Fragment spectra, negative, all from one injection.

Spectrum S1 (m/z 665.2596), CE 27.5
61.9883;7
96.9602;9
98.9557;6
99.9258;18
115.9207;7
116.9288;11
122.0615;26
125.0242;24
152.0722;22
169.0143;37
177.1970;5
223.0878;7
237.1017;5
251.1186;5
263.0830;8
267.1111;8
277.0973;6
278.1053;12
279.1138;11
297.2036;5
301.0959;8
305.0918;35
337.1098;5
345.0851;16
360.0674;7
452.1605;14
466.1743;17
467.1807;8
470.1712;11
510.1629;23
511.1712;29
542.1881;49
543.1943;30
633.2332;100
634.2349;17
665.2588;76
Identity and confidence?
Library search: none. Formula: undetermined. Neutral losses: CH4O to 633.2332. Fragments with one fitting formula: 152.0722 C8H10NO2-, 125.0242 C6H5O3-, 122.0615 C7H8NO-.

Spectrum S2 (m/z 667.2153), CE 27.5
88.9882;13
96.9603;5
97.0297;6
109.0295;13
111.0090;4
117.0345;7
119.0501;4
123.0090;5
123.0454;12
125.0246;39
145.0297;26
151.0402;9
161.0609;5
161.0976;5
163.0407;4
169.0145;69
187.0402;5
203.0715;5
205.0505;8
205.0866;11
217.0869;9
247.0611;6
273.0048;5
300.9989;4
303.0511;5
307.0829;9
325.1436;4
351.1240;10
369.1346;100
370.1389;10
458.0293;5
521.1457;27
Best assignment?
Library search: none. Tentative formulas, best first: C33H35N2O13- 0.36. Fragments with one fitting formula: 125.0246 C6H5O3-, 123.0454 C7H7O2-, 109.0295 C6H5O2-, 97.0297 C5H5O2-.

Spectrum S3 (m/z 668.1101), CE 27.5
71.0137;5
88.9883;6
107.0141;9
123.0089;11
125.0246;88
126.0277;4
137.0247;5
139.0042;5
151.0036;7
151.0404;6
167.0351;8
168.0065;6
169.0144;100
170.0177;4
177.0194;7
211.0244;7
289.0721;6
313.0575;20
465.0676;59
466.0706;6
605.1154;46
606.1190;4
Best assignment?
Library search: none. Tentative formulas, best first: C27H26NO19- 0.77; C19H30N3O21S- 0.19. Top candidate: [M-H]- of C27H27NO19. Under C27H26NO19-: peaks explained: 465.0676 C20H17O13-, 313.0575 C13H13O9-, 289.0721 C15H13O6-, 211.0244 C9H7O6-, 177.0194 C9H5O4-, 169.0144 C7H5O5-, 167.0351 C8H7O4-, 151.0404 C8H7O3-, 137.0247 C7H5O3-, 125.0246 C6H5O3-, 88.9883 C2HO4-, 71.0137 C3H3O2-.

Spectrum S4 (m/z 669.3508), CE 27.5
59.0139;5 C2H3O2-
83.0504;7 C5H7O-
195.1388;7 C12H19O2-
205.1242;7 C13H17O2-
209.1185;100 C12H17O3-
210.1220;6
223.1341;66 C13H19O3-
227.1292;15 C12H19O4-
253.0930;9 C9H17O8-
What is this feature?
Best ion formula, uncertain: C34H53O13-. Confidence 0.56.

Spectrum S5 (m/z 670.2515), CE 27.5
68.9626;6
125.0246;11 C6H5O3-
135.0454;13 C8H7O2-
148.0533;34 C9H8O2-•
149.0247;7 C8H5O3-
149.0614;4 C9H9O2-
150.0324;21 C8H6O3-•
165.0558;19 C9H9O3-
169.0145;8 C7H5O5-
176.0350;4 C9H6NO3-
178.0511;23 C9H8NO3-
190.0511;8 C10H8NO3-
195.0663;9 C10H11O4-
297.1009;11 C17H15NO4-•
312.1245;100 C18H18NO4-
313.1276;11
460.1775;24 C27H26NO6-
508.1981;35 C28H30NO8-
509.2016;7
What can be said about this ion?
Best ion formula, uncertain: C34H40NO13-. Confidence 0.57.

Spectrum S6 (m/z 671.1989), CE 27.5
71.0138;4 C3H3O2-
107.0139;10
123.0089;13
125.0246;54 C6H5O3-
136.0168;12 C7H4O3-•
139.0038;5
140.0118;3
151.0037;9
151.0401;8 C8H7O3-
168.0067;5
169.0144;65 C7H5O5-
170.0182;3
183.0300;5 C8H7O5-
269.9814;3
270.9884;7
297.9773;3
298.9837;10
313.0570;17 C13H13O9-
461.0356;8 C20H13O13-
462.0435;3
671.1993;100 C33H35O15- precursor
What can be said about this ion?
Tentatively COc1cc(C2OCC3C(c4ccc(OC5OC(COC(=O)c6cc(O)c(O)c(O)c6)C(O)C(O)C5O)c(OC)c4)OCC23)ccc1O or a related isomer (C33H36O15, [M-H]-). Confidence 0.52.
Structure candidates for C33H36O15 [M-H]-, most likely first: COc1cc(C2OCC3C(c4ccc(OC5OC(COC(=O)c6cc(O)c(O)c(O)c6)C(O)C(O)C5O)c(OC)c4)OCC23)ccc1O: 0.38 | not listed: 0.62

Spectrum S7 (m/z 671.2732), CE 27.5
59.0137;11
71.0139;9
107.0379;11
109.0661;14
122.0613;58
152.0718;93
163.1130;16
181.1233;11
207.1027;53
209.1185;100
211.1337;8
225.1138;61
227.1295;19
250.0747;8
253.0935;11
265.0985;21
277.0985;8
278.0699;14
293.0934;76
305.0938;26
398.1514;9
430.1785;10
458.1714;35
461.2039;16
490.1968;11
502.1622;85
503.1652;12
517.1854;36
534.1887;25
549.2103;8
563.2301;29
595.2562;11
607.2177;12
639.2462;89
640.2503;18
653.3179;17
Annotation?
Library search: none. Formula: undetermined. Neutral losses: CH4O to 639.2462. Fragments with one fitting formula: 163.1130 C11H15O-, 152.0718 C8H10NO2-, 122.0613 C7H8NO-, 109.0661 C7H9O-, 71.0139 C3H3O2-, 59.0137 C2H3O2-.

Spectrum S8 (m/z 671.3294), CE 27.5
59.0138;9 C2H3O2-
71.0139;8 C3H3O2-
83.0504;7 C5H7O-
89.0244;5 C3H5O3-
97.0297;6 C5H5O2-
101.0245;5 C4H5O3-
109.0659;20 C7H9O-
122.0614;8
135.0817;5 C9H11O-
152.0721;14
163.1129;15 C11H15O-
171.1031;5 C9H15O3-
181.1233;7 C11H17O2-
207.1027;63 C12H15O3-
209.1185;100 C12H17O3-
210.1217;6
225.1134;38 C12H17O4-
227.1290;16 C12H19O4-
253.0931;11 C9H17O8-
293.0934;10
399.2178;5 C24H31O5-
417.2279;7 C24H33O6-
461.2029;13 C21H33O11-
502.1632;11
517.1872;5
635.3064;10 C33H47O12- loss of 2 H2O
639.2450;9
653.3177;15 C33H49O13- loss of H2O
671.3312;28 C33H51O14- precursor
Which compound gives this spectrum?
Ion C33H51O14-, likely [M-H]- of C33H52O14; structure open. Confidence 0.80.

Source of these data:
Source given for the study: Persicaria chinensis
Acquired on: Q Exactive
Dataset: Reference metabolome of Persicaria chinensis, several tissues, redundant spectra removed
